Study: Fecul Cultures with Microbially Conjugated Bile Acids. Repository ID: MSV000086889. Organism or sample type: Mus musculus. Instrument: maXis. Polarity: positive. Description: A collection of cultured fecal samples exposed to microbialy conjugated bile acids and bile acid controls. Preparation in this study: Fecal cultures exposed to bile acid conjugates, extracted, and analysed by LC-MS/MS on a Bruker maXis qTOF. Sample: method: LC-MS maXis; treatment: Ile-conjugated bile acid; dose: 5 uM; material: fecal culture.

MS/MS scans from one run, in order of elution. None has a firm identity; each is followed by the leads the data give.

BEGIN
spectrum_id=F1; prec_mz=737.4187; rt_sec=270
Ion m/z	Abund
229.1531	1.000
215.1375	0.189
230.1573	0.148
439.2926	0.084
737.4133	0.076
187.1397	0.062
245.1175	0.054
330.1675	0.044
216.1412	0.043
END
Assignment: No formula scored well. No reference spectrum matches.

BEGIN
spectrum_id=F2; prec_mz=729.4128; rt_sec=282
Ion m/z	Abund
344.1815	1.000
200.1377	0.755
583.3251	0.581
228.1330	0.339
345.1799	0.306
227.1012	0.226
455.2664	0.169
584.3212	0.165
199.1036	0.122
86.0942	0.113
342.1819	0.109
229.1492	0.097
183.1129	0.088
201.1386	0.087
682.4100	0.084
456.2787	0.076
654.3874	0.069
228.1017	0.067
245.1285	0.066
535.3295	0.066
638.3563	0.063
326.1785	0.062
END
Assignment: Fragments with one fitting formula: 86.0942 C5H12N+. No formula scored well. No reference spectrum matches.

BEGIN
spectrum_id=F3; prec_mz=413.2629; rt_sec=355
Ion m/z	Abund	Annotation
413.2666	1.000	C24H38NaO4+ (precursor)
121.0979	0.105
123.0425	0.090	C7H7O2+
193.0850	0.073	C11H13O3+
101.0550	0.068
243.2045	0.066
187.0241	0.060
197.0767	0.059	C8H14NaO4+
135.1146	0.057
216.0337	0.055
END
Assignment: Best ion formula, uncertain: C24H38NaO4+. This scan alone may not settle the call.
Candidates for C24H38O4 [M+Na]+, with the chance of each: 19% 3a,7k-chenodeoxy-cholic-acid, CC(CCC(=O)O)C1CCC2C3C(=O)CC4CC(O)CCC4(C)C3CCC12C; 81% other

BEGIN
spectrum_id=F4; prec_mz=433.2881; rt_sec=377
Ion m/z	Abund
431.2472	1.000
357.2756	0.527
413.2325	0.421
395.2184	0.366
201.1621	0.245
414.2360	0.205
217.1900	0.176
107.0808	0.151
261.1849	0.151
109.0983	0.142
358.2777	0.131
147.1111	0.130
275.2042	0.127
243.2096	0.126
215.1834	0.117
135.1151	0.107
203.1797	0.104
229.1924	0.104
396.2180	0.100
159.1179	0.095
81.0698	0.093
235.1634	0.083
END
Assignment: Best ion formula, uncertain: C24H42NaO5+. Another ion of the same compound would help confirm this. Some main peaks are unassigned, so the spectrum may be mixed.

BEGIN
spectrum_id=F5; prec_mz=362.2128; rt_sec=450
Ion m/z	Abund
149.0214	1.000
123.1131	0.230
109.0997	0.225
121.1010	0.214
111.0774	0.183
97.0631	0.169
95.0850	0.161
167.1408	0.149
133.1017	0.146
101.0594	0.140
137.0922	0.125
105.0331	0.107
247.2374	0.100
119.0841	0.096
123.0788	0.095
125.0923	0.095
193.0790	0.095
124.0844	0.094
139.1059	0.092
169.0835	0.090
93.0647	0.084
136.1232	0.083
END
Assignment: Fragments with one fitting formula: 121.1010 C9H13+, 95.0850 C7H11+. No formula scored well. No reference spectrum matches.

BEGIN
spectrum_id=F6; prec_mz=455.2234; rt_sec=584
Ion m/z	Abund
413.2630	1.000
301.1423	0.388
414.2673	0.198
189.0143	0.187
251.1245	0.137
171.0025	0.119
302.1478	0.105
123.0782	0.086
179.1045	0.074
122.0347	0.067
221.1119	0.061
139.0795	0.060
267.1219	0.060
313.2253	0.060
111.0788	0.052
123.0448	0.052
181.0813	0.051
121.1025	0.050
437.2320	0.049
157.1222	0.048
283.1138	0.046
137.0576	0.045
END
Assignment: Best ion formula, uncertain: C21H36NaO9+. This spectrum alone may not be enough to confirm it. Some main peaks are unassigned, so the spectrum may be mixed.

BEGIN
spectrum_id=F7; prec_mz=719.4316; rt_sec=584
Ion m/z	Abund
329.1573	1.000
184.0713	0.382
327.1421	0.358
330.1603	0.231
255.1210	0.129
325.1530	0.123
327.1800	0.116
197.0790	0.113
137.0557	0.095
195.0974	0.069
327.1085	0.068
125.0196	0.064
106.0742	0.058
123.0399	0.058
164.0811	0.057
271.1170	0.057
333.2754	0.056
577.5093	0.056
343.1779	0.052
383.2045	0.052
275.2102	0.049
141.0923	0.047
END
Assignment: Formula candidates: C38H64NaO11+ (score 0.11, explains 93%). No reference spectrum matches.
